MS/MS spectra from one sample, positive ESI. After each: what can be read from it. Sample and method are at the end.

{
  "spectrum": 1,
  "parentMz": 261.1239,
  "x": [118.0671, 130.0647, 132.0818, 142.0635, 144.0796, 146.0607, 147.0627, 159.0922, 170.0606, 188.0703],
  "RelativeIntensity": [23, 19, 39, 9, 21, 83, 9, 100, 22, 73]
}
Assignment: [M+H]+ of C14H16N2O3; a weak lead is 3-(1H-indol-3-yl)-2-(propanoylamino)propanoic acid, CCC(=O)NC(Cc1c[nH]c2ccccc12)C(=O)O or something close to it. The candidate was generated in silico. Observed at 4.2 min.
Peaks:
- m/z 130.0647 C9H8N+ (C5H9NO3 lost)
- m/z 132.0818 C9H10N+ (C5H7NO3 lost)
- m/z 146.0607 C9H8NO+ (C5H9NO2 lost)
- m/z 159.0922 C10H11N2+ (C4H6O3 lost)
- m/z 170.0606 C11H8NO+ (C3H9NO2 lost)
- m/z 188.0703 C11H10NO2+ (C3H7NO lost)
Structure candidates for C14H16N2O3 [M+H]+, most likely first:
- 3-(1H-indol-3-yl)-2-(propanoylamino)propanoic acid, CCC(=O)NC(Cc1c[nH]c2ccccc12)C(=O)O (in silico) 83%
- something else 17%

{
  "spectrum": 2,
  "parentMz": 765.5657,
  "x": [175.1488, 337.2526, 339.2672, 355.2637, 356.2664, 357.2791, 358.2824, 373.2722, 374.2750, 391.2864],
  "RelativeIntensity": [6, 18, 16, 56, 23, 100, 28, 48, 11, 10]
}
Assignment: Best ion formula, uncertain: C48H77O7+. The call may need more than this one scan. Observed at 6.0 min.
Peaks:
- m/z 175.1488 C13H19+
- m/z 337.2526 C24H33O+
- m/z 355.2637 C24H35O2+
- m/z 357.2791 C24H37O2+
- m/z 391.2864 C24H39O4+
Structure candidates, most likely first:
- CC(CCC(=O)OC1CCC2(C)C(C1)CC(O)C1C2CCC2(C)C(C(C)CCC(=O)O)CCC12)C1CCC2C3C(=O)CC4CC(O)CCC4(C)C3CCC12C as [M+H]+ 15%
- CC(CCC(=O)O)C1CCC2C3C(O)CC4CC(OC(=O)CCC(C)C5CCC6C7C(O)CC8CC(O)CCC8(C)C7CC(O)C56C)CCC4(C)C3CCC12C as [M+H-H2O]+ 5%
- CC(CCC(=O)OC1CCC2(C)C(CCC3C2CC(O)C2(C)C(C(C)CCC(=O)O)CCC32)C1)C1CCC2C3CCC4CC(O)CCC4(C)C3CC(=O)C12C as [M+H]+ 3%
- something else 77%

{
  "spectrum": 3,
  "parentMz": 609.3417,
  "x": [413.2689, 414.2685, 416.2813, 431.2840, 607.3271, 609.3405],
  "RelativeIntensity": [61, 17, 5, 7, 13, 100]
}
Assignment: Best ion formula, uncertain: C36H49O8+. Observed at 6.7 min.
Peaks:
- m/z 413.2689 C26H37O4+ (C10H12O4 lost)
- m/z 609.3405 precursor

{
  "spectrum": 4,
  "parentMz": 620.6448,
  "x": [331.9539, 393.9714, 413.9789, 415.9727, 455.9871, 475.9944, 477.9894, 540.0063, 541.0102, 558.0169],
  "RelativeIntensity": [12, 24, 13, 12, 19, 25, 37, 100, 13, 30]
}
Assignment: Reads as inorganic or metal-containing ion. A better scan would help confirm this. Observed at 9.7 min.

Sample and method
Source: Acinonyx jubatus
Mass spectrometer: maXis
Sample metadata: treatment: original diet (Special Beef); method: C18 positive ESI maXis; health: healthy; material: feces
Title: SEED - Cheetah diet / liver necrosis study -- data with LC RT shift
